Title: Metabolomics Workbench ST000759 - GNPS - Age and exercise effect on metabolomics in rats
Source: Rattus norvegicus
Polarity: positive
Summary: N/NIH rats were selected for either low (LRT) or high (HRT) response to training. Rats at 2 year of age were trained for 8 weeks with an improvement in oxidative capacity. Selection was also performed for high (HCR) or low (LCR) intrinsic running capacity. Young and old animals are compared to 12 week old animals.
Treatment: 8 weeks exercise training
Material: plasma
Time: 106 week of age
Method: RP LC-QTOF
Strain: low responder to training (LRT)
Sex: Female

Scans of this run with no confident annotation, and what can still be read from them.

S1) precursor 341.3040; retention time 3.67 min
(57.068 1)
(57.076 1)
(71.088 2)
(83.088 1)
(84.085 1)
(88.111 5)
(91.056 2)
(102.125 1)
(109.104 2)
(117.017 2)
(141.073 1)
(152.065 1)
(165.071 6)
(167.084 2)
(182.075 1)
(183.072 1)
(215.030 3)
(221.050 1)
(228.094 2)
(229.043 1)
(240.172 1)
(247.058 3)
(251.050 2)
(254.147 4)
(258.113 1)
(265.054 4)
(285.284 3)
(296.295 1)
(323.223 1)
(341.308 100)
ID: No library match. No confident formula. By mass alone: 91.056 C7H7+, 88.111 C5H14N+.

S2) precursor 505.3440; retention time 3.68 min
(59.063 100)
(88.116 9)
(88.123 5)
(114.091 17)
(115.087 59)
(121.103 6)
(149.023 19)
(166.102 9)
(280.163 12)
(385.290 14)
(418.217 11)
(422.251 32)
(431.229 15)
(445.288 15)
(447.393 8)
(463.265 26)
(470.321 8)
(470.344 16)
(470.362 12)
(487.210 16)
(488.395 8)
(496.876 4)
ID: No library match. No confident formula. By mass alone: 121.103 C9H13+, 115.087 C5H11N2O+.

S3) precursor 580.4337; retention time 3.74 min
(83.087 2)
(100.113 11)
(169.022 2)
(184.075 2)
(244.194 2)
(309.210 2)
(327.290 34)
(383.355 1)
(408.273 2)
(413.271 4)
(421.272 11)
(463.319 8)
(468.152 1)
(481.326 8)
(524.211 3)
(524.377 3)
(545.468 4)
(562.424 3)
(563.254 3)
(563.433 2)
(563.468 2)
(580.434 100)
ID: A weak lead: PE O-25:0, C30H62NO7P, [M+H]+. Confidence 0.59.
Fragment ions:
- 580.434 precursor
- 562.424 C30H61NO6P+ (loss of H2O)
- 524.377 C26H55NO7P+ (loss of C4H8)
- 463.319 C24H48O6P+
- 421.272 C21H42O6P+
- 413.271 C19H42O7P+
- 327.290 C20H39O3+
- 100.113 C6H14N+

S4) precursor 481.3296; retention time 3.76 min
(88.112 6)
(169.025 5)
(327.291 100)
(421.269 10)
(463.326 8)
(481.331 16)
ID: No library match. Tentative formulas, best first: C26H45N2O6+, score 0.27. By mass alone: 88.112 C5H14N+.

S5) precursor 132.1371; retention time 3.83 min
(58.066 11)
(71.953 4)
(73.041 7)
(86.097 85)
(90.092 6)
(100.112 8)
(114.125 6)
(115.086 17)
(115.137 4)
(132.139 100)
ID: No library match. No confident formula. By mass alone: 100.112 C6H14N+, 86.097 C5H12N+, 58.066 C3H8N+.

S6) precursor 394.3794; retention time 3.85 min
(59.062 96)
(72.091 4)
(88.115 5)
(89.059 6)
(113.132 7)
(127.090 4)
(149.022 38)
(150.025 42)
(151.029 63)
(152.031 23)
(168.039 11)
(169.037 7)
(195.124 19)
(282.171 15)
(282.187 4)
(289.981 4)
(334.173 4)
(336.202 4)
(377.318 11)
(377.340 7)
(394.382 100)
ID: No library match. No confident formula. By mass alone: 113.132 C8H17+, 89.059 C4H9O2+.

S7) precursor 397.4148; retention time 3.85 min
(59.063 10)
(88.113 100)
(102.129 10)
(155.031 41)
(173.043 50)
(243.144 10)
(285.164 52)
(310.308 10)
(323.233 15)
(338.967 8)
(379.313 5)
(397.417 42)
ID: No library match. No confident formula. By mass alone: 102.129 C6H16N+, 88.113 C5H14N+.

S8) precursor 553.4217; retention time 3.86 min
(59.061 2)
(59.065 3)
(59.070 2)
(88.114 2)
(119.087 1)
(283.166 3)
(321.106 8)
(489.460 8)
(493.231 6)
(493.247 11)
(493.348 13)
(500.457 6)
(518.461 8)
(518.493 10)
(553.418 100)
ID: Best ion formula, uncertain: C31H57N2O6+. Another ion of the same compound would help confirm this.

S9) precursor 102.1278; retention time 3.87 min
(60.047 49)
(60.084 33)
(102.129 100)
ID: Best ion formula, uncertain: C6H16N+.

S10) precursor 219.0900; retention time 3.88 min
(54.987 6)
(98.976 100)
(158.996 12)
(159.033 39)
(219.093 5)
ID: Likely metal adduct ion. Confidence 0.71.

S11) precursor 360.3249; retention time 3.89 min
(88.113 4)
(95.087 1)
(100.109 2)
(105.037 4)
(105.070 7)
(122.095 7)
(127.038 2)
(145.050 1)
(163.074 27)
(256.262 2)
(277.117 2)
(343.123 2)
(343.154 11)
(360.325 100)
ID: Composition C24H42NO+; not identified further.

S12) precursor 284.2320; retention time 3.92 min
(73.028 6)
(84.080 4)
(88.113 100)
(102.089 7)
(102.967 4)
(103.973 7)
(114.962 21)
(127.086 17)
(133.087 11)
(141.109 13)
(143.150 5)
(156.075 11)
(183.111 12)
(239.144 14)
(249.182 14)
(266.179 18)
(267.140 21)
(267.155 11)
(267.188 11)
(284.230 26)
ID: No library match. No confident formula. By mass alone: 88.113 C5H14N+, 73.028 C3H5O2+.

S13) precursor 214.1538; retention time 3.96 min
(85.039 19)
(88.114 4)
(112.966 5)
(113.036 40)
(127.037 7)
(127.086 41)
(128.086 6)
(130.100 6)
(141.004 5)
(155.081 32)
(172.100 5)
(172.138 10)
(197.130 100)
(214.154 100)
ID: Best ion formula, uncertain: C10H20N3O2+. Confidence 0.74.
Fragment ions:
- 214.154 precursor
- 197.130 C10H17N2O2+ (loss of NH3)
- 155.081 C7H11N2O2+ (loss of C3H9N)
- 127.086 C6H11N2O+ (loss of C4H9NO)
- 113.036 C4H5N2O2+
- 85.039 C3H5N2O+

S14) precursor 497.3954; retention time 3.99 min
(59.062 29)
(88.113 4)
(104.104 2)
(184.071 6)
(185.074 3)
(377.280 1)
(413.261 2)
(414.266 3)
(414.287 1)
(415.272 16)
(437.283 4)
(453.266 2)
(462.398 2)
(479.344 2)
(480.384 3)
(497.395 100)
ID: Composition C28H53N2O5+; not identified further. Another ion of the same compound would help confirm this.

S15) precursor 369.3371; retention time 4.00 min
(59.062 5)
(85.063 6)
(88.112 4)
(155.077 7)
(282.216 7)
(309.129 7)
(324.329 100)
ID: Composition C23H45O3+; not identified further. Another ion of the same compound would help confirm this.
